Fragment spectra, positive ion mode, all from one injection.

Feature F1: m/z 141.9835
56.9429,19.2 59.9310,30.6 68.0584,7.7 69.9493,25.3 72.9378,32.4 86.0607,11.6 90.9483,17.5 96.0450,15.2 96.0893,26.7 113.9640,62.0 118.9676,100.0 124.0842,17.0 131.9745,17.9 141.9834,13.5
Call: Reads as inorganic or metal-containing ion. Confidence 0.80. It comes off at 149 s.

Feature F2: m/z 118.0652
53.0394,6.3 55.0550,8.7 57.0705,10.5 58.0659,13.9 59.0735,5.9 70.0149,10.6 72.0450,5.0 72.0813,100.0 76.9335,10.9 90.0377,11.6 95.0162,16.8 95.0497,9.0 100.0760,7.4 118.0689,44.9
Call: Ion formula probably C8H8N+. May be an in-source fragment. Some main peaks are unassigned, so the spectrum may be mixed. It comes off at 154 s.

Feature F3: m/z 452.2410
60.0815,10.4 [C3H10N+] 71.0736,3.4 86.0969,38.9 [C5H12N+] 104.1074,49.4 [C5H14NO+] 125.0000,21.7 [C2H6O4P+] 184.0734,100.0 [C5H15NO4P+] 434.2301,4.4 [C20H37NO7P+ (loss of H2O)] 452.2406,28.7 [C20H39NO8P+ (precursor)]
Call: Ion C20H39NO8P+, likely [M+H]+ of C20H38NO8P; structure open. Class: Glycerophospholipids. Confidence 0.85. It comes off at 145 s.

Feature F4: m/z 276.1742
55.0549,2.7 [C4H7+] 58.0658,15.9 [C3H8N+ dimethyliminium] 84.0812,19.5 [C5H10N+] 115.0545,5.6 [C9H7+] 117.0701,2.5 [C9H9+] 153.0704,4.9 [C12H9+] 191.0854,11.5 [C15H11+ (loss of C5H11N)] 203.0850,5.9 205.1011,14.2 [C16H13+ (piece *C=C1c2ccccc2C=Cc2ccccc21)] 215.0854,30.7 216.0933,44.0 [C17H12+•] 229.1025,4.6 231.1166,27.7 [C18H15+ (loss of C2H7N)] 276.1746,100.0 [C20H22N+ (precursor)]
Call: Likely cyclobenzaprine, CN(C)CCC=C1c2ccccc2C=Cc2ccccc21 (C20H21N, [M+H]+). Class: Dibenzocycloheptenes. Confidence 0.76. It comes off at 153 s.
Possible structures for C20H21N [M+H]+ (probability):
cyclobenzaprine, CN(C)CCC=C1c2ccccc2C=Cc2ccccc21 (76%)
something else (24%)

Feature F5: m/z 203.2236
58.0659,11.1 [C3H8N+] 67.0548,16.2 [C5H7+] 72.0813,5.6 [C4H10N+] 77.0059,6.6 84.0813,24.3 [C5H10N+] 86.0968,4.2 [C5H12N+] 95.0164,32.3 109.1016,9.5 [C8H13+ (loss of C2H14N4)] 112.1124,100.0 129.1388,81.1 [C7H17N2+ (loss of C3H10N2)] 161.0628,9.4 161.0960,4.2 185.0992,3.8 203.2231,19.8 [C10H27N4+ (precursor)]
Call: Tentatively Spermine, NCCCNCCCCNCCCN (C10H26N4, [M+H]+). Confidence 0.54. It comes off at 129 s.
Possible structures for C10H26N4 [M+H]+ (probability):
Spermine, NCCCNCCCCNCCCN (54%)
something else (46%)

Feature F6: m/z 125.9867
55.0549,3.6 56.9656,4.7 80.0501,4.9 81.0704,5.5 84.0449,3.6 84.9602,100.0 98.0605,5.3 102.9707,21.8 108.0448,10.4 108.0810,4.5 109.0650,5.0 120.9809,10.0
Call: Likely calcium adduct ion: CaC3H4NO2+. Confidence 0.65. It comes off at 132 s.

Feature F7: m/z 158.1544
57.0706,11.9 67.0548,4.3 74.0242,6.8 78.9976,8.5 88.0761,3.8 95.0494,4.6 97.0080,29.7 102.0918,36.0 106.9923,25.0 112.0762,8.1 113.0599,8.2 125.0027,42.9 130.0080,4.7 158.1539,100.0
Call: Ion C9H20NO+, likely [M+H]+ of C9H19NO; structure open. It comes off at 136 s.

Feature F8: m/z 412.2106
60.0815,6.0 [C3H10N+] 70.0658,4.6 [C4H8N+] 84.0812,3.5 86.0969,29.6 [C5H12N+] 104.1073,6.7 [C5H14NO+] 125.0000,18.2 [C2H6O4P+] 184.0734,100.0 [C5H15NO4P+] 412.2093,13.1 [C17H35NO8P+ (precursor)]
Call: A weak lead: LPC 9:1;O, C17H34NO8P, [M+H]+. Confidence 0.74. It comes off at 135 s.

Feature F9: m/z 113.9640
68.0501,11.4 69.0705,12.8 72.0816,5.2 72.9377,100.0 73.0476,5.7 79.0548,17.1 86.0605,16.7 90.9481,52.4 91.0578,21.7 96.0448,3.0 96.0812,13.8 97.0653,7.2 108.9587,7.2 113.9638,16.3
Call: Likely iron adduct ion: FeC2H4NO+. Confidence 0.97. It comes off at 123 s.

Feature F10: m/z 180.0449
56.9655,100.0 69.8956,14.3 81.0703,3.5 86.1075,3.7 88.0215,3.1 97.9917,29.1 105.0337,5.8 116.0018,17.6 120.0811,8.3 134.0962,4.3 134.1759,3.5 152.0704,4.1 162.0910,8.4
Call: Likely calcium adduct ion: CaC6H10N3O+. Confidence 0.77. It comes off at 140 s.

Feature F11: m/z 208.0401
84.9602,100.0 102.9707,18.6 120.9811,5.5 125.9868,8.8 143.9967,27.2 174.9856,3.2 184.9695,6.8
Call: Reads as inorganic or metal-containing ion. Confidence 0.80. It comes off at 137 s.

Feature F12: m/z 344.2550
69.0706,5.1 [C5H9+] 70.0658,3.2 72.0814,42.4 [C4H10N+] 86.0969,100.0 [C5H12N+] 185.1649,43.6 [C10H21N2O+] 213.1597,40.0 [C11H21N2O2+] 231.1702,6.1 [C11H23N2O3+]
Call: Tentatively Val-Leu-Ile, CCC(C)C(NC(=O)C(CC(C)C)NC(=O)C(N)C(C)C)C(=O)O or a related isomer (C17H33N3O4, [M+H]+). Class: Polypeptides. Confidence 0.52. It comes off at 139 s.
Possible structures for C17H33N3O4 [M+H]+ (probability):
Val-Ile-Ile, CCC(C)C(NC(=O)C(NC(=O)C(N)C(C)C)C(C)CC)C(=O)O (6%)
Val-Ile-Leu, CCC(C)C(NC(=O)C(N)C(C)C)C(=O)NC(CC(C)C)C(=O)O (4%)
Val-Leu-Ile, CCC(C)C(NC(=O)C(CC(C)C)NC(=O)C(N)C(C)C)C(=O)O (3%)
something else (87%)

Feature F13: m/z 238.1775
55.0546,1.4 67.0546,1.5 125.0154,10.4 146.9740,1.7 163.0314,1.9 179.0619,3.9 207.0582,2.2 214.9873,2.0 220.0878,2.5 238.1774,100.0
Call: The ion is C12H25NNaO2+. Another ion of the same compound would help confirm this. It comes off at 152 s.

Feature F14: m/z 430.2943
76.0418,18.2 107.0882,9.4 133.1039,9.6 157.1042,10.4 158.0841,12.0 159.1197,11.5 199.1482,13.3 [C15H19+] 209.1325,18.8 [C16H17+] 213.1636,11.5 [C16H21+] 227.1428,14.0 [C16H19O+] 319.2414,23.0 [C24H31+] 337.2521,48.3 [C24H33O+ (loss of C2H7NO3)] 412.2842,100.0 [C26H38NO3+ (loss of H2O)] 430.2939,28.1 [C26H40NO4+ (precursor)]
Call: The ion is C26H40NO4+. A better scan would help confirm this. Confidence 0.98. It comes off at 156 s.

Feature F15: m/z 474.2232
67.0549,6.9 [C5H7+] 70.0657,8.2 [C4H8N+] 72.0813,5.1 [C4H10N+] 79.0548,5.3 [C6H7+] 81.0704,7.4 [C6H9+] 86.0969,39.4 [C5H12N+] 93.0703,5.8 [C7H9+] 104.1074,100.0 [C5H14NO+] 110.0717,5.9 146.9817,22.3 [C2H5NaO4P+] 184.0738,6.5 291.1567,15.6 [C15H24NaO4+] 415.1492,71.0 [C17H29NaO8P+ (loss of C3H9N)] 474.2221,38.2 [C20H38NNaO8P+ (precursor)]
Call: A weak lead: LPC 12:2;O, C20H38NO8P, [M+Na]+. Confidence 0.73. It comes off at 146 s.

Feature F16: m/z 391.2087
57.0707,8.3 [C4H9+] 71.0861,12.0 [C5H11+] 149.0233,76.3 [C8H5O3+] 167.0340,9.7 [C8H7O4+] 373.1990,3.7 [C20H30NaO5+ (loss of H2O)] 391.2089,100.0 [C20H32NaO6+ (precursor)]
Call: Ion formula probably C20H32NaO6+. A better scan would help confirm this. Confidence 0.83. It comes off at 153 s.

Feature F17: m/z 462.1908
74.0065,22.9 [C2H4NS+] 76.0221,37.3 [C2H6NS+] 84.0449,42.1 [C4H6NO+] 95.0859,18.6 [C7H11+] 114.0374,19.9 [C5H8NS+] 130.0500,31.0 [C5H8NO3+] 131.0453,19.8 [C4H7N2O3+] 162.0219,37.8 [C5H8NO3S+] 177.0329,100.0 [C5H9N2O3S+] 179.0485,35.9 [C5H11N2O3S+] 315.1368,27.2 [C14H23N2O4S+] 333.1475,43.4 [C14H25N2O5S+] 387.1581,20.9 [C17H27N2O6S+ (loss of C2H5NO2)] 462.1870,40.0 [C19H32N3O8S+ (precursor)]
Call: Ion C19H32N3O8S+, likely [M+H]+ of C19H31N3O8S; structure open. Confidence 0.86. It comes off at 143 s.
Possible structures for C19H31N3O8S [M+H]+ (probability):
CCCCCC1OC(=O)CC1SCC(NC(=O)CCC(N)C(=O)O)C(=O)NCC(=O)O (in silico) (8%)
CCCCC=CC(CC(=O)O)SCC(NC(=O)CCC(N)C(=O)O)C(=O)NCC(=O)O (in silico) (3%)
something else (89%)

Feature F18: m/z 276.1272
56.0502,9.6 [C3H6N+] 58.9957,11.5 [C2H3S+] 67.0549,9.4 [C5H7+] 86.0063,11.3 [C3H4NS+] 93.0703,12.5 [C7H9+] 97.0110,11.5 [C5H5S+] 109.1014,9.6 [C8H13+] 132.0114,11.2 [C4H6NO2S+] 154.1226,13.1 [C9H16NO+] 212.1103,18.8 [C11H18NOS+ (loss of CH2O2 + H2O)] 230.1207,11.3 [C11H20NO2S+ (loss of CH2O2)] 258.1154,12.7 [C12H20NO3S+ (loss of H2O)] 259.0994,8.3 [C12H19O4S+ (loss of NH3)] 276.1260,100.0 [C12H22NO4S+ (precursor)]
Call: Tentatively 2-(7-carboxyheptyl)-1,3-thiazolidine-4-carboxylic acid, O=C(O)CCCCCCCC1NC(C(=O)O)CS1 (C12H21NO4S, [M+H]+). Confidence 0.68. It comes off at 137 s.
Possible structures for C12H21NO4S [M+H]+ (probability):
2-(7-carboxyheptyl)-1,3-thiazolidine-4-carboxylic acid, O=C(O)CCCCCCCC1NC(C(=O)O)CS1 (68%)
something else (32%)

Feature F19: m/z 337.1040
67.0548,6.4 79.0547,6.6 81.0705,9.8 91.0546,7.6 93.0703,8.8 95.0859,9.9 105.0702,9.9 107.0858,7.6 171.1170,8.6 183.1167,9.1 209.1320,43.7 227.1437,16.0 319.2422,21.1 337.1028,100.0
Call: Small ions: 171.1170 C13H15+, 107.0858 C8H11+, 105.0702 C8H9+, 95.0859 C7H11+, 93.0703 C7H9+, 91.0546 C7H7+, 81.0705 C6H9+, 79.0547 C6H7+, 67.0548 C5H7+. It comes off at 154 s.

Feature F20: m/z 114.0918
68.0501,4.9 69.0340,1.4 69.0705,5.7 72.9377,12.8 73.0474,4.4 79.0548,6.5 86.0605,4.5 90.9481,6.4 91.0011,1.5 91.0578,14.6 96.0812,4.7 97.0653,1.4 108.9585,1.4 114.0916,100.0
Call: Ion C6H12NO+, likely [M+H]+ of C6H11NO; structure open. It comes off at 140 s.

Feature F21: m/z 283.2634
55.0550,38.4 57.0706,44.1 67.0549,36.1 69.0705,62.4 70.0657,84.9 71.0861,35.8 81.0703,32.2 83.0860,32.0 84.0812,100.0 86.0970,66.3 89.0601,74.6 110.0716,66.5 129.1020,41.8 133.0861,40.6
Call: Small ions: 89.0601 C4H9O2+, 83.0860 C6H11+, 81.0703 C6H9+, 71.0861 C5H11+, 70.0657 C4H8N+, 69.0705 C5H9+, 67.0549 C5H7+, 57.0706 C4H9+, 55.0550 C4H7+. It comes off at 127 s.

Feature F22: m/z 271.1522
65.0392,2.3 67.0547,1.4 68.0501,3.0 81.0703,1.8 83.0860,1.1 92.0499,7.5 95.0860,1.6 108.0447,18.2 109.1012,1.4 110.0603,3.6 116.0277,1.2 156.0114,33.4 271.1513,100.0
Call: Small ions: 110.0603 C6H8NO+, 108.0447 C6H6NO+, 92.0499 C6H6N+, 81.0703 C6H9+, 68.0501 C4H6N+, 65.0392 C5H5+. It comes off at 138 s.

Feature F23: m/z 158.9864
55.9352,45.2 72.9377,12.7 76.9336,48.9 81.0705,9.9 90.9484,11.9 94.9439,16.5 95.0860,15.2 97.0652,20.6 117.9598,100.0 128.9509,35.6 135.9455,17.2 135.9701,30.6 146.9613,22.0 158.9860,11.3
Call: Reads as inorganic or metal-containing ion. Confidence 0.80. It comes off at 144 s.

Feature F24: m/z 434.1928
67.0549,10.3 [C5H7+] 70.0658,30.4 [C4H8N+] 72.0814,21.7 [C4H10N+] 84.0813,25.5 [C5H10N+] 86.0969,57.0 [C5H12N+] 104.1073,100.0 [C5H14NO+] 109.1014,12.1 [C8H13+] 110.0715,17.0 120.0810,15.9 [C8H10N+] 129.1021,12.7 146.9819,22.1 [C2H5NaO4P+] 251.1255,13.7 [C12H20NaO4+] 375.1176,64.8 [C14H25NaO8P+ (loss of C3H9N)] 434.1905,40.6 [C17H34NNaO8P+ (precursor)]
Call: A weak lead: LPC 9:1;O, C17H34NO8P, [M+Na]+. Confidence 0.92. It comes off at 137 s.

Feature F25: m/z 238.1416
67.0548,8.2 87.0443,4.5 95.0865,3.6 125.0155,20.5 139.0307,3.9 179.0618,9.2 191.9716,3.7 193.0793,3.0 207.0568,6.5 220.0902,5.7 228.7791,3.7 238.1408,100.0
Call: Small ions: 95.0865 C7H11+, 87.0443 C4H7O2+, 67.0548 C5H7+. It comes off at 147 s.

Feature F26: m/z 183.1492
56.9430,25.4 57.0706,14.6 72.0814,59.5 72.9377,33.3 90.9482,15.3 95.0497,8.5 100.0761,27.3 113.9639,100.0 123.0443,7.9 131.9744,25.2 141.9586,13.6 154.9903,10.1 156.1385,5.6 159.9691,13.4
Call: Reads as inorganic or metal-containing ion. Confidence 0.80. It comes off at 151 s.

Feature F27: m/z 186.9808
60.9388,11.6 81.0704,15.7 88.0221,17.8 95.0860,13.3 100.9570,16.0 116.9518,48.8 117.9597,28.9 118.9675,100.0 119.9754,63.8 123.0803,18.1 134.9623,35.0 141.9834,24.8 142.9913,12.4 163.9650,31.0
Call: Reads as inorganic or metal-containing ion. Confidence 0.80. It comes off at 157 s.

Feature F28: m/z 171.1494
55.0550,19.0 [C4H7+] 69.0705,8.3 [C5H9+] 72.0450,67.4 [C3H6NO+ (loss of C6H13N)] 83.0860,21.7 [C6H11+ (loss of C3H8N2O)] 88.9531,19.3 89.0714,72.0 [C3H9N2O+ (loss of C6H10)] 93.0703,8.9 [C7H9+ (loss of C2H10N2O)] 97.0078,7.7 107.0859,10.4 [C8H11+ (loss of CH8N2O)] 111.0807,10.0 [C7H11O+ (loss of C2H8N2)] 125.0963,9.0 [C8H13O+ (loss of CH6N2)] 148.0186,6.1 153.0903,13.0 171.1492,100.0 [C9H19N2O+ (precursor)]
Call: Ion C9H19N2O+, likely [M+H]+ of C9H18N2O; structure open. Confidence 0.89. It comes off at 146 s.
Possible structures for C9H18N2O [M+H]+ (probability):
3-Cyclohexyl-1,1-dimethylurea, CN(C)C(=O)NC1CCCCC1 (24%)
something else (76%)

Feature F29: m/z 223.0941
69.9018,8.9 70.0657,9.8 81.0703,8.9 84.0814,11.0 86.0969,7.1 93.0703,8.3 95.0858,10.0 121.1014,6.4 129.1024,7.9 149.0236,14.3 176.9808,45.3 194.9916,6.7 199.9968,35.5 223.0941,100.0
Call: Small ions: 121.1014 C9H13+, 95.0858 C7H11+, 93.0703 C7H9+, 86.0969 C5H12N+, 84.0814 C5H10N+, 81.0703 C6H9+, 70.0657 C4H8N+. It comes off at 124 s.

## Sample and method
Mass spectrometer: Q Exactive Plus
Preparation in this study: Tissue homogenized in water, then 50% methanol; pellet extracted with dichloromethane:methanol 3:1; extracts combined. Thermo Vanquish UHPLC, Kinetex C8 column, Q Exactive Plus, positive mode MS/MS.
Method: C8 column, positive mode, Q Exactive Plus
Run type: pooled QC
Project: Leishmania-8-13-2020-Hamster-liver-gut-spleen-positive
